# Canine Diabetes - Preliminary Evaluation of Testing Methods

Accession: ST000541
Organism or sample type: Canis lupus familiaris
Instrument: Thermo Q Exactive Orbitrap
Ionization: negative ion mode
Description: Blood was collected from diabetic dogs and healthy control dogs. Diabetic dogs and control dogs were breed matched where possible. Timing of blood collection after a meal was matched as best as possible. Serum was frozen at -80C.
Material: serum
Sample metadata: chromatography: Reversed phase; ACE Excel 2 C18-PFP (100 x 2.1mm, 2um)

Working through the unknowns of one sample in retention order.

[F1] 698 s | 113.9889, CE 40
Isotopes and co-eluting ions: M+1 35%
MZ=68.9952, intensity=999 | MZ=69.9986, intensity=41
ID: Likely Trifluoroacetic acid, O=C(O)C(F)(F)F (C2HF3O2, [M-H]-). Likely class: Carboxylic acids and derivatives. The selected precursor is its M+1 isotope peak. (p = 0.77)

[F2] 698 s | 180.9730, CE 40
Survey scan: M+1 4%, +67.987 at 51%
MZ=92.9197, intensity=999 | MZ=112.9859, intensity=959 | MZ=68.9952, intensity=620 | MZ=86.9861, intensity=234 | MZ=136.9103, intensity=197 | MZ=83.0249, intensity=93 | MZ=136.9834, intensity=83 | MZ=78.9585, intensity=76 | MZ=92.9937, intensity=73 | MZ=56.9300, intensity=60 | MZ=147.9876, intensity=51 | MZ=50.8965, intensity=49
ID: Ion formula C3HF3NaO4-; adduct and structure open. This ion alone may not settle the call. (p = 0.91).
Annotated peaks: m/z 136.9834 C2HF3NaO2- (CO2 lost); m/z 112.9859 C2F3O2- (CHNaO2 lost); m/z 86.9861 CHFNaO2- (C2F2O2 lost); m/z 68.9952 CF3-

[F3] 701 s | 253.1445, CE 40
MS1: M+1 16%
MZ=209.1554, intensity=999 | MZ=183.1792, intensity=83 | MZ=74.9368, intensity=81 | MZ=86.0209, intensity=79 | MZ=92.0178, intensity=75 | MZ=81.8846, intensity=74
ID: [M-H]- of C14H22O4; best candidate, uncertain: C=C1C(=O)OC(CCCCCCCC)C1C(=O)O. (p = 0.52).
Annotated peaks: m/z 209.1554 C13H21O2- (CO2 lost)
Possible structures for C14H22O4 [M-H]- (probability): C=C1C(=O)OC(CCCCCCCC)C1C(=O)O, p=52%; other, p=48%

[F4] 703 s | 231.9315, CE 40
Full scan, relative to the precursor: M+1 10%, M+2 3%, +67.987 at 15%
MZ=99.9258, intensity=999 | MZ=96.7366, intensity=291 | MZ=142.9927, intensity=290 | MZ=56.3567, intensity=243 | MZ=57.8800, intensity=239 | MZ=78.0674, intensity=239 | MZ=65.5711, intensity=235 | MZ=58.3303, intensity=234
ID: Reads as inorganic or metal-containing ion. This scan alone may not settle the call. (p = 0.78)

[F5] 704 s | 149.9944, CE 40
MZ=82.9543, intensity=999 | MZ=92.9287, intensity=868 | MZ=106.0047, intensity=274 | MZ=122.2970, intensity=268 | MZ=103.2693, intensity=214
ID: Reads as inorganic or metal-containing ion. (p = 0.80)

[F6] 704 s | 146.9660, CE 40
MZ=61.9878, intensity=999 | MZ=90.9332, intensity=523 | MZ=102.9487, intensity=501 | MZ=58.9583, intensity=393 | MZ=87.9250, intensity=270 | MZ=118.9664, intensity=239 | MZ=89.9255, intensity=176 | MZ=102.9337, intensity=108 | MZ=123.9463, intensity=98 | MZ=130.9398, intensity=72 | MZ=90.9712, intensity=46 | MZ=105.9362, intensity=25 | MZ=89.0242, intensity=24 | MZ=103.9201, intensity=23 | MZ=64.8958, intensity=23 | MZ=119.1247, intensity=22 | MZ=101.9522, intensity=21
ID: Reads as inorganic or metal-containing ion. (p = 0.80) The spectrum may be mixed.

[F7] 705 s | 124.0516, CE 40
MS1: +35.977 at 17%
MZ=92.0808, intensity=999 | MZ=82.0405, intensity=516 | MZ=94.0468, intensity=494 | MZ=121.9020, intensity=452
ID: Likely formula C5H7N3O ([M-H]-, ion C5H6N3O-).

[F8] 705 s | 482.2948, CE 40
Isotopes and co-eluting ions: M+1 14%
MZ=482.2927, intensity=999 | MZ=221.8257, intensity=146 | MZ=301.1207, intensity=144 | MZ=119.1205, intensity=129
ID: Ion formula C26H44NO5S-; adduct and structure open. This scan alone may not settle the call.

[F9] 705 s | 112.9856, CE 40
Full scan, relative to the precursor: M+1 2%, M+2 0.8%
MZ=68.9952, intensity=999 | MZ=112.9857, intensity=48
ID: Likely Trifluoroacetic acid, O=C(O)C(F)(F)F (C2HF3O2, [M-H]-). Likely class: Carboxylic acids and derivatives. This scan alone may not settle the call. (p = 0.77).
Annotated peaks: m/z 112.9857 C2F3O2- (precursor); m/z 68.9952 CF3- (CO2 lost)
Possible structures for C2HF3O2 [M-H]- (probability): Trifluoroacetic acid, O=C(O)C(F)(F)F, p=77%; other, p=23%

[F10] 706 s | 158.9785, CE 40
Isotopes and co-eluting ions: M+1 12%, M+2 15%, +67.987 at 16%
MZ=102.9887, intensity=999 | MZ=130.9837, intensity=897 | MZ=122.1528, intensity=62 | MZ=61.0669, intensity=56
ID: Likely magnesium adduct ion: MgC3H3O6-. This scan alone may not settle the call. (p = 0.84)

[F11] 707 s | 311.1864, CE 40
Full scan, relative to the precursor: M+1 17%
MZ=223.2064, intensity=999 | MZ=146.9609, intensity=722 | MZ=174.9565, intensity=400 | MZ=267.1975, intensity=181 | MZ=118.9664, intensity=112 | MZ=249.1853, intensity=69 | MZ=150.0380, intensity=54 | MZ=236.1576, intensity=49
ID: Likely formula C17H28O5 ([M-H]-, ion C17H27O5-). Some main peaks are unassigned, so the spectrum may be mixed.

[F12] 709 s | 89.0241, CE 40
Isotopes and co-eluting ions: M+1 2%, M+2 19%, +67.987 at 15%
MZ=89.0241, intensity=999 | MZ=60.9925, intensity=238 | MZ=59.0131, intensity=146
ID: Tentative composition C3H5O3-. (p = 0.78).
Annotated peaks: m/z 89.0241 C3H5O3- (precursor); m/z 60.9925 CHO3- (C2H4 lost); m/z 59.0131 C2H3O2- (CH2O lost)
Possible structures for C3H6O3 [M-H]- (probability): Methoxyacetic acid, COCC(=O)O, p=16%; oxetane-2,2-diol, OC1(O)CCO1, p=7%; 3-hydroxypropionic acid, O=C(O)CCO, p=5%; oxetane-2,3-diol, OC1COC1O, p=4%; Glyceraldehyde, O=CC(O)CO, p=4%; other, p=64%

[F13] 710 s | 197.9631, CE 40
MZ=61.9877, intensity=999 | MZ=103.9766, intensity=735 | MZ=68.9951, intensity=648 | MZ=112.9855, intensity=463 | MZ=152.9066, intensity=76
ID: Likely salt cluster ion: C2NO5F3Na-. (p = 0.97)

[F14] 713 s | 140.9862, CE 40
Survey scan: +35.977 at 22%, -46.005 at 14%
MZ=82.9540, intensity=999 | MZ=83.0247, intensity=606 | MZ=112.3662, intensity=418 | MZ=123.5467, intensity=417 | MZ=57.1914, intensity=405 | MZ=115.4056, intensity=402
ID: Reads as inorganic or metal-containing ion. This scan alone may not settle the call. (p = 0.78)

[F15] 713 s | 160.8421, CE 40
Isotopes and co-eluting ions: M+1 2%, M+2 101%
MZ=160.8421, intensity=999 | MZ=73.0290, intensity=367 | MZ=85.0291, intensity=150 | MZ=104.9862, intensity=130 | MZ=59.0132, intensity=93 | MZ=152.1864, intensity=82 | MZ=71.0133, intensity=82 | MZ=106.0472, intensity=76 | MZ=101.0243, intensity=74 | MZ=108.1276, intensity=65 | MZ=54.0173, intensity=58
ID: Not annotated.

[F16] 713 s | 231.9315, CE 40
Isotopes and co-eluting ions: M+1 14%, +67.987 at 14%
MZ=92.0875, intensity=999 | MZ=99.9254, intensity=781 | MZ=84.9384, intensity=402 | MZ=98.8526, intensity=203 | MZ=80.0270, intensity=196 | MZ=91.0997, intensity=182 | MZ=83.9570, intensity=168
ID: Reads as inorganic or metal-containing ion. (p = 0.80)

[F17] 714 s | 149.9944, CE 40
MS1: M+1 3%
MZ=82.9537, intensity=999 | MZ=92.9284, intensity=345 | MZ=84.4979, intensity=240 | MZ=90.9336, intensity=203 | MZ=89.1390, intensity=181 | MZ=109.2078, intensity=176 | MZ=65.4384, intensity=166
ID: Reads as inorganic or metal-containing ion. (p = 0.80)

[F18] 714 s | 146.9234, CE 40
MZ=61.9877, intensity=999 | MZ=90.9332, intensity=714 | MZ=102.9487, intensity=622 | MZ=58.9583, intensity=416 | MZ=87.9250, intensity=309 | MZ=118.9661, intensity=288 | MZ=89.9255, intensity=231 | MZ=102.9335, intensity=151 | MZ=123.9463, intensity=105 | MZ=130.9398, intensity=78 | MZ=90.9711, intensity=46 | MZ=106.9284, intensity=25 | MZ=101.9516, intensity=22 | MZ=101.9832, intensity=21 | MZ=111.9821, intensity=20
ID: Reads as inorganic or metal-containing ion. (p = 0.80) The spectrum may be mixed.

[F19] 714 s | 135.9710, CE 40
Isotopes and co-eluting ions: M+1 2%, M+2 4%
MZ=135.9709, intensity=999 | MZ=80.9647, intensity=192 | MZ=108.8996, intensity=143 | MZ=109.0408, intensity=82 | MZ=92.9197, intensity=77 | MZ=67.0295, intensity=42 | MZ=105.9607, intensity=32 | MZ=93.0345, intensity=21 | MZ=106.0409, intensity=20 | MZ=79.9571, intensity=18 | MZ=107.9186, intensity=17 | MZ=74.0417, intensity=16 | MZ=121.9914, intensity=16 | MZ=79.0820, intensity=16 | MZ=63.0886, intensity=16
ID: Likely formula C2H3NO4S ([M-H]-, ion C2H2NO4S-).
